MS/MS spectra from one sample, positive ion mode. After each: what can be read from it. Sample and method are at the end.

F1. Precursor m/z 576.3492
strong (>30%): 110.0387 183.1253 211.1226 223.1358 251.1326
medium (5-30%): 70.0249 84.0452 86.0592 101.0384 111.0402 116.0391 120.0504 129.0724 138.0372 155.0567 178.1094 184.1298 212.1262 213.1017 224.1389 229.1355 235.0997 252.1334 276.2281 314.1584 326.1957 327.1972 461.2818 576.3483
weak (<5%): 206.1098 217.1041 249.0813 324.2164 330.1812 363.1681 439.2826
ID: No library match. Formula: undetermined. Small ions: 101.0384 C8H5+, 84.0452 C4H6NO+. Observed at 4.7 min.

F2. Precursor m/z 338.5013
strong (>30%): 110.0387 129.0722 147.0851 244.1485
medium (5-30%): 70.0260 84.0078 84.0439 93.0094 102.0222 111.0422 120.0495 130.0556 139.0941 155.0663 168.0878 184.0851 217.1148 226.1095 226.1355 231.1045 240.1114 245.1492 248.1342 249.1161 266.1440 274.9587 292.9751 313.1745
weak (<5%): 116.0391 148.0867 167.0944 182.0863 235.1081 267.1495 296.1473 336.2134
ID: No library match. Formula: undetermined. Small ions: 84.0439 C4H6NO+, 84.0078 C3H2NO2+. Commonly read as 84.0439 (glutamate or glutamine fragment), though other structures fit. Observed at 4.5 min.

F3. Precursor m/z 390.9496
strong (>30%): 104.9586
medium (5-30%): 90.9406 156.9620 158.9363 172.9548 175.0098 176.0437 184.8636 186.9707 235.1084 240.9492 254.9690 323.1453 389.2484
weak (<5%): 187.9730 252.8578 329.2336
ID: Reads as inorganic or metal-containing ion. (p = 0.80). Observed at 7.1 min.

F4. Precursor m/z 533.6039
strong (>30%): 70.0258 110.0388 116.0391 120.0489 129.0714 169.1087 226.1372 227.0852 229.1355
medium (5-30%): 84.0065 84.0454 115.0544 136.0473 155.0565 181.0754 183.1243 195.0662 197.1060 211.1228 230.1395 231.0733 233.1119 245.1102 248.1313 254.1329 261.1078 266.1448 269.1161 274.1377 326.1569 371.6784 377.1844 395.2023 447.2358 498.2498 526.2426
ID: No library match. Formula: undetermined. Small ions: 115.0544 C9H7+. Observed at 4.7 min.

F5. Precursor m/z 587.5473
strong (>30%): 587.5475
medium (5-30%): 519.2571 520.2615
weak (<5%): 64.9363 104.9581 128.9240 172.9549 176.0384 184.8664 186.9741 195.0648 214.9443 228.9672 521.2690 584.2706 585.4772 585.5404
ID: Reads as inorganic or metal-containing ion. A better scan would help confirm this. (p = 0.78). Observed at 7.0 min.

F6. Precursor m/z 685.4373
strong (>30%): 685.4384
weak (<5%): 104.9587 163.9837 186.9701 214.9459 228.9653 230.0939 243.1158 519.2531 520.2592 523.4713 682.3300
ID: Composition C42H63NaO4P+; not identified further. Another ion of the same compound would help confirm this. Observed at 6.5 min.

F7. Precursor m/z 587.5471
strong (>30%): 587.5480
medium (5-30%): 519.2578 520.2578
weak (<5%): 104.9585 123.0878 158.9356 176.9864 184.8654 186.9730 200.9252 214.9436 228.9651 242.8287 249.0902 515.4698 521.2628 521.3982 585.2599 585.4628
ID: Reads as inorganic or metal-containing ion. A better scan would help confirm this. (p = 0.78). Observed at 7.0 min.

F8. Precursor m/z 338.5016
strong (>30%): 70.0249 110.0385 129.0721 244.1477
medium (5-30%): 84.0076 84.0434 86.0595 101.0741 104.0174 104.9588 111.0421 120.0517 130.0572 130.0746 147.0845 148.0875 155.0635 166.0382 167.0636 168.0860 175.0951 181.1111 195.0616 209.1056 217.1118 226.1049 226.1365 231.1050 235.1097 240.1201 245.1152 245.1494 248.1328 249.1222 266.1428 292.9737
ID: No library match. Formula: undetermined. Small ions: 86.0595 C4H8NO+, 84.0076 C3H2NO2+. Observed at 5.0 min.

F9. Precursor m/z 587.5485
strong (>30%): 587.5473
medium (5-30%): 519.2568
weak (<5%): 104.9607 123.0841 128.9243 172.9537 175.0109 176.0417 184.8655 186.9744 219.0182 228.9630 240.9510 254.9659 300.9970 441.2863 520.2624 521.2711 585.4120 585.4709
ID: Reads as inorganic or metal-containing ion. A better scan would help confirm this. (p = 0.78). Observed at 7.0 min.

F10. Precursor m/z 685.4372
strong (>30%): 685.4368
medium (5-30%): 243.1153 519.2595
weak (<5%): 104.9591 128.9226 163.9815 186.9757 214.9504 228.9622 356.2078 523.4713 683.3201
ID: Composition C42H63NaO4P+; not identified further. Another ion of the same compound would help confirm this. Observed at 6.5 min.

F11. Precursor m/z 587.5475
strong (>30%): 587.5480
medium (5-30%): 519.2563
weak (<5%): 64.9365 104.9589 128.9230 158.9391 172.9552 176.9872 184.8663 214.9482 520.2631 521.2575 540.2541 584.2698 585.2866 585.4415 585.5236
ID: Reads as inorganic or metal-containing ion. A better scan would help confirm this. (p = 0.78). Observed at 7.0 min.

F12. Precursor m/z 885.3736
strong (>30%): 119.0542 649.2128 [C31H37O15+] 689.2454 767.2927 [C40H47O15+] 807.3259 [C36H55O20+ (C6H6 lost)] 885.3734 [C42H61O20+ (precursor)]
medium (5-30%): 91.0188 120.0575 377.0461 455.0959 [C23H19O10+] 495.1299 571.1642 [C25H31O15+] 611.1949 [C28H35O15+] 650.2170 690.2493 729.2785 [C30H49O20+] 768.2955 769.3012 808.3298 809.3311
weak (<5%): 83.0116 239.0283 313.1836 337.0109 357.1121 378.0511 417.0783 456.1040 496.1374 531.1283 572.1648 573.1752 612.1973 651.2180 691.2523 730.2801
ID: Ion formula probably C42H61O20+. Another ion of the same compound would help confirm this. (p = 0.69). Observed at 6.6 min.

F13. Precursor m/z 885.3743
strong (>30%): 119.0544 649.2126 [C31H37O15+] 689.2444 767.2927 [C40H47O15+] 807.3262 [C36H55O20+ (C6H6 lost)] 885.3741 [C42H61O20+ (precursor)]
medium (5-30%): 91.0184 120.0579 377.0453 455.0981 [C23H19O10+] 495.1303 571.1642 [C25H31O15+] 650.2182 690.2502 729.2786 [C30H49O20+] 768.2974 769.2993 808.3304 809.3384
weak (<5%): 313.1804 337.0148 456.1003 496.1327 531.1284 572.1693 573.1749 611.1985 651.2252 691.2485 730.2812
ID: Ion formula probably C42H61O20+. Another ion of the same compound would help confirm this. (p = 0.67). Observed at 6.6 min.

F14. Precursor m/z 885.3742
strong (>30%): 119.0543 649.2107 [C31H37O15+] 689.2455 767.2948 768.2964 807.3250 [C36H55O20+ (C6H6 lost)] 808.3266 885.3726 [C42H61O20+ (precursor)]
medium (5-30%): 91.0185 120.0589 337.0121 377.0458 455.0990 [C23H19O10+] 495.1320 [C19H27O15+] 571.1616 611.1992 [C28H35O15+] 650.2169 651.2186 690.2495 691.2554 729.2745 730.2762 769.2978 809.3273
weak (<5%): 83.0124 126.0241 239.0284 313.1821 357.1134 383.2238 456.0993 496.1317 531.1295 572.1642 573.1743 770.2979
ID: Ion formula probably C42H61O20+. Another ion of the same compound would help confirm this. (p = 0.63). Observed at 6.6 min.

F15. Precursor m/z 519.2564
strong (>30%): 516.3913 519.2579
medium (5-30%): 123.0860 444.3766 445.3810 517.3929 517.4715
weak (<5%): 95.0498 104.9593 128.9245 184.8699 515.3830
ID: Ion formula probably C27H34F3N4O3+. A better scan would help confirm this. Observed at 6.3 min.

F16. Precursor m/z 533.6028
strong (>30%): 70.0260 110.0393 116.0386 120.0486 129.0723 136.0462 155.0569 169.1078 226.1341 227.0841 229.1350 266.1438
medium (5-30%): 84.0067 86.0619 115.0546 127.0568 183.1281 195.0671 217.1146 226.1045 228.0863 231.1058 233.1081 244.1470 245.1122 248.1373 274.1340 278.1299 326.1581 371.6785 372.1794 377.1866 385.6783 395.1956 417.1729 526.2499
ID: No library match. Formula: undetermined. Small ions: 169.1078 C7H13N4O+, 115.0546 C9H7+. Observed at 4.6 min.

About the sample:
Species: Paenibacillus
Mass spectrometer: impact HD
Study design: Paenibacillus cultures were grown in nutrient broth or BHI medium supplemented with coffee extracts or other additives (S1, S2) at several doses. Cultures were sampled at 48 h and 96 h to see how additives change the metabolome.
Run details: material: bacterial culture extract; treatment: coffee extract; medium: BHI; time: 48 h
Project: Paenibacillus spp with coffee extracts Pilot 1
